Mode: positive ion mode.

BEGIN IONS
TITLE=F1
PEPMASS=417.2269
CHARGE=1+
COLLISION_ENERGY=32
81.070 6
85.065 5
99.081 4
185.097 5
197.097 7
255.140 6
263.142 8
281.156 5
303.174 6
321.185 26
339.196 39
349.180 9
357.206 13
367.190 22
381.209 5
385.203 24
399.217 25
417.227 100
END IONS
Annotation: Likely formula C24H32O6 ([M+H]+, ion C24H33O6+). It comes off at 11.4 min.
Candidates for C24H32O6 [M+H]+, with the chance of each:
  COC(=O)C1CC2=CC(=O)CCC2(C)C2C(O)CC3(C)C(CCC34CCC(=O)O4)C12 0.33
  COC(=O)C1C(O)C2=CC(=O)CCC2(C)C2CCC3(C)C(CCC34CCC(=O)O4)C12 0.10
  COC(=O)C1CC2=CC(=O)CCC2(C)C2(O)CCC3(C)C(CCC34CCC(=O)O4)C12 0.08
  COC(=O)C1C=C2CC(=O)CCC2(C)C2CC(O)C3(C)C(CCC34CCC(=O)O4)C12 0.05
  COC(=O)C1CC2=CC(=O)CCC2(C)C23OC2CC2(C)C(CCC24CCC(O)O4)C13 0.04
  none of these 0.40
Assigned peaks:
  81.070 C6H9+
  85.065 C5H9O+
  99.081 C6H11O+
  185.097 C13H13O+
  197.097 C14H13O+
  303.174 C22H23O+
  321.185 C22H25O2+ (C2H8O4 lost)
  339.196 C22H27O3+ (C2H6O3 lost)
  349.180 C23H25O3+ (CH8O3 lost)
  357.206 C22H29O4+ (C2H4O2 lost)
  367.190 C23H27O4+ (CH6O2 lost)
  399.217 C24H31O5+ (H2O lost)
  417.227 C24H33O6+ precursor

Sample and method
Source: Homo sapiens
Instrument: Thermo Q Exactive HF-X Orbitrap
Run details: birth outcome: Not-live birth; material: seminal plasma; clinical group: low semen quality; chromatography: Reversed phase; Acquity UPLC HSS T3 C18 (100 x 2.1mm, 1.8um); seminal quality: LSQ
Title: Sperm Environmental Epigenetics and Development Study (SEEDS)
